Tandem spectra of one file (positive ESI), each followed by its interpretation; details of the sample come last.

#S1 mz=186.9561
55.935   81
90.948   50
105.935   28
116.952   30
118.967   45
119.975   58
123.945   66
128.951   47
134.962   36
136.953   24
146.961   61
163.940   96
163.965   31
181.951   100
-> Likely inorganic or metal-containing ion. It comes off at 270 s.

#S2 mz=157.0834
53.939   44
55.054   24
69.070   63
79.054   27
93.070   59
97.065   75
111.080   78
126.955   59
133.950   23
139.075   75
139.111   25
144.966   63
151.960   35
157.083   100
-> The ion is C6H14NaO3+. Another ion of the same compound would help confirm this. It comes off at 253 s.

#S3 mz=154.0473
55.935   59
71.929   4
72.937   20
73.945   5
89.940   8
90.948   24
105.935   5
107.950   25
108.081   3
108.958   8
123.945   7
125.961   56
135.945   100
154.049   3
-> Best ion formula, uncertain: C5H9NNaO3+. Another ion of the same compound would help confirm this. Much of the strong signal is not assigned to this ion. It comes off at 250 s.

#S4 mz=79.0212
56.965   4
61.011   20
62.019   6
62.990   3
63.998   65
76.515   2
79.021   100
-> Likely Dimethyl sulfoxide, C[S+](C)[O-] (C2H6OS, [M+H]+). It comes off at 261 s.
Ranked candidates for C2H6OS [M+H]+: Dimethyl sulfoxide, C[S+](C)[O-] 78%; other 22%
Annotated peaks: 61.011 = C2H5S+; 62.990 = CH3OS+; 79.021 = precursor

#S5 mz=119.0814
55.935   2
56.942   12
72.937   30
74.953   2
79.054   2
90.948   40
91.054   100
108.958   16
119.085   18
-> Best ion formula, uncertain: C4H11N2O2+. This spectrum alone may not be enough to confirm it. Much of the strong signal is not assigned to this ion. It comes off at 252 s.

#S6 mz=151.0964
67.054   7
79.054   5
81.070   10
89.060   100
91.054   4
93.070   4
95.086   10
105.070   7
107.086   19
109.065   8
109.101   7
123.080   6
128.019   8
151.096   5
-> [M+H]+ of C6H14O4; best candidate, uncertain: Triethylene glycol, OCCOCCOCCO. It comes off at 268 s.
Ranked candidates for C6H14O4 [M+H]+: Triethylene glycol, OCCOCCOCCO 67%; other 33%
Annotated peaks: 67.054 = C5H7+; 79.054 = C6H7+; 89.060 = C4H9O2+; 151.096 = precursor

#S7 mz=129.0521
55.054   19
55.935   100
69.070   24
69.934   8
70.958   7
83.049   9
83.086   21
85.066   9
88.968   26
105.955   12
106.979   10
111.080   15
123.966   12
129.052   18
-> Best ion formula, uncertain: C4H10NaO3+. It comes off at 256 s.

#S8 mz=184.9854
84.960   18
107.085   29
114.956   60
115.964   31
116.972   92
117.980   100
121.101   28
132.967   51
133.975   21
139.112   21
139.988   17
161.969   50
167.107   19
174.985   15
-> Likely inorganic or metal-containing ion. It comes off at 270 s.

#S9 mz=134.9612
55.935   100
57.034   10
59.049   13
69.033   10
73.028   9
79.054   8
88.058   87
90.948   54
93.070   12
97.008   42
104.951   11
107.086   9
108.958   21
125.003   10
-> Probably not a sample metabolite as such: iron adduct ion, FeCH5NO3+. It comes off at 261 s.

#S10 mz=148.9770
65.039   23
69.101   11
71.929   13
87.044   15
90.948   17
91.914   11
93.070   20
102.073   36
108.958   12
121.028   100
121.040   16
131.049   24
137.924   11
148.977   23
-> No formula scored well. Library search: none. It comes off at 259 s.

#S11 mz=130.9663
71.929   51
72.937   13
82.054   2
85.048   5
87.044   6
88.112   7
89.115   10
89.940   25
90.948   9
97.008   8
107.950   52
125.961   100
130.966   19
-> Likely inorganic or metal-containing ion. It comes off at 256 s.

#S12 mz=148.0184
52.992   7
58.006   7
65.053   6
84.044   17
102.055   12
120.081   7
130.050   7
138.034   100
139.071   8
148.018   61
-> No formula scored well. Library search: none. It comes off at 260 s.

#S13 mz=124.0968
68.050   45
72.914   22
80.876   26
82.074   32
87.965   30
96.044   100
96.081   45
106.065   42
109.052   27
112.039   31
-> No formula scored well. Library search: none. It comes off at 265 s.

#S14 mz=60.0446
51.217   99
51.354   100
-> The ion is C2H6NO+. Possibly formed in the source. Much of the strong signal is not assigned to this ion. It comes off at 262 s.

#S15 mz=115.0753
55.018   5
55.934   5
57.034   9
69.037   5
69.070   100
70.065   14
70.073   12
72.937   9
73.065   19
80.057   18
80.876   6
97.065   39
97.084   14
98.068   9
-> Neutral losses: H2O to 97.065, C2H2O to 73.065, CH2O2 to 69.070. Small ions: 97.065 C6H9O+, 73.065 C4H9O+, 70.065 C4H8N+, 69.070 C5H9+, 57.034 C3H5O+. No formula scored well. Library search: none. It comes off at 259 s.

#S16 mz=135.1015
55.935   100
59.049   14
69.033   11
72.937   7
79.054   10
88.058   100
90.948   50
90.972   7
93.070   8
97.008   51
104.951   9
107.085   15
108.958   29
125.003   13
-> The ion is C6H15O3+. Another ion of the same compound would help confirm this. Much of the strong signal is not assigned to this ion. It comes off at 257 s.

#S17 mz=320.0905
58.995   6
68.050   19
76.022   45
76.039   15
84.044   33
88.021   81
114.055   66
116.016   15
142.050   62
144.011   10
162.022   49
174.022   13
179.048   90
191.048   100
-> C11H18N3O6S+; most likely C11H17N3O6S as [M+H]+. No structure assigned. It comes off at 252 s.
Ranked candidates for C11H17N3O6S [M+H]+: NC(CSCN1C(=O)CCC1C(=O)O)C(=O)NCC(=O)O 19%; other 81%
Annotated peaks: 58.995 = C2H3S+; 68.050 = C4H6N+; 76.022 = C2H6NS+; 76.039 = C2H6NO2+; 84.044 = C4H6NO+; 88.021 = C3H6NS+; 114.055 = C5H8NO2+; 116.016 = C4H6NOS+; 142.050 = C6H8NO3+; 144.011 = C5H6NO2S+; 162.022 = C5H8NO3S+; 174.022 = C6H8NO3S+; 179.048 = C5H11N2O3S+; 191.048 = C6H11N2O3S+

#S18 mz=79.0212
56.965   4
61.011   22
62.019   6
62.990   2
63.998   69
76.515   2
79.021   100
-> Likely Dimethyl sulfoxide, C[S+](C)[O-] (C2H6OS, [M+H]+). It comes off at 250 s.
Ranked candidates for C2H6OS [M+H]+: Dimethyl sulfoxide, C[S+](C)[O-] 78%; other 22%
Annotated peaks: 61.011 = C2H5S+; 79.021 = precursor

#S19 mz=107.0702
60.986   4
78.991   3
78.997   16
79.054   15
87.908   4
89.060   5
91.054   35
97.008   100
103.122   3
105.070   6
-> C4H11O3+; most likely C4H10O3 as [M+H]+. No structure assigned. Much of the strong signal is not assigned to this ion. It comes off at 255 s.

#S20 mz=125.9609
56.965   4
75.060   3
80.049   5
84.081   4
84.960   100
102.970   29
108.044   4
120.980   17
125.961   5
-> Likely inorganic or metal-containing ion. It comes off at 252 s.

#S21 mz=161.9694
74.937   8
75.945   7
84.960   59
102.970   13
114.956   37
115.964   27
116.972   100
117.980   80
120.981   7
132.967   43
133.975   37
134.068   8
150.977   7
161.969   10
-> Likely inorganic or metal-containing ion. It comes off at 256 s.

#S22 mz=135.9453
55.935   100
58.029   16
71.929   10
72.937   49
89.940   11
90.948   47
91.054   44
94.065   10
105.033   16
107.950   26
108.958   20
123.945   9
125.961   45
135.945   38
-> Likely inorganic or metal-containing ion. It comes off at 264 s.

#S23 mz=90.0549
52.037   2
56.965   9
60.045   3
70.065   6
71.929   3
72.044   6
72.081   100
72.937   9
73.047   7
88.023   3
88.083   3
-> The ion is C3H8NO2+. It comes off at 268 s.

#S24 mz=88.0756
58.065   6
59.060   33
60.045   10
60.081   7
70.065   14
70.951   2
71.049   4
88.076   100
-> C4H10NO+; most likely C4H9NO as [M+H]+. No structure assigned. It comes off at 267 s.
Ranked candidates for C4H9NO [M+H]+: Butyramide, CCCC(N)=O 14%; Isobutyramide, CC(C)C(N)=O 6%; Morpholine, C1COCCN1 5%; 3-ethylaziridin-2-ol, CCC1NC1O 4%; other 71%
Annotated peaks: 58.065 = C3H8N+; 60.045 = C2H6NO+; 60.081 = C3H10N+; 70.065 = C4H8N+; 71.049 = C4H7O+; 88.076 = precursor

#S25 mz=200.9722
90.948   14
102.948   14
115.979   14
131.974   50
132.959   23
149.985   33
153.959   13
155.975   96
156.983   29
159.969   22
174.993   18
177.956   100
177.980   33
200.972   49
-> Likely inorganic or metal-containing ion. It comes off at 259 s.

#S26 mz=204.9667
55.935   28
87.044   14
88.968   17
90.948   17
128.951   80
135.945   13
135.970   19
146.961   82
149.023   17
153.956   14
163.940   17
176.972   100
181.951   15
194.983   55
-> Likely inorganic or metal-containing ion. It comes off at 260 s.

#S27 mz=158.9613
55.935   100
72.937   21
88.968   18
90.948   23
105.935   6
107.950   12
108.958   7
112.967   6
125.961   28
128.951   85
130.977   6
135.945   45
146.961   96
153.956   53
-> Likely inorganic or metal-containing ion. It comes off at 265 s.

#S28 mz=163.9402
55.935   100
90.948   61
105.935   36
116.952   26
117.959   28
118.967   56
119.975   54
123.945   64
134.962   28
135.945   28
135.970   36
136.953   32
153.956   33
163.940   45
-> Likely inorganic or metal-containing ion. It comes off at 260 s.

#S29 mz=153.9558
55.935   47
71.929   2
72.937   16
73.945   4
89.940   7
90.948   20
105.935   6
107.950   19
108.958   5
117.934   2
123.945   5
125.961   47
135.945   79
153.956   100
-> Probably not a sample metabolite as such: iron adduct ion, FeC2H5NO2Na+. It comes off at 251 s.

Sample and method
Organism: Komagataella phaffii
Mass spectrometer: Q Exactive HF
Study design: Untargeted LC-MS/MS metabolomics of the yeast Komagataella phaffii measured in positive ion mode on a reverse phase column. The runs are three replicate injections with no treatment groups.
Method: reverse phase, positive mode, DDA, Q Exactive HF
Dataset: Komagataella phaffii metabolites RP ACN
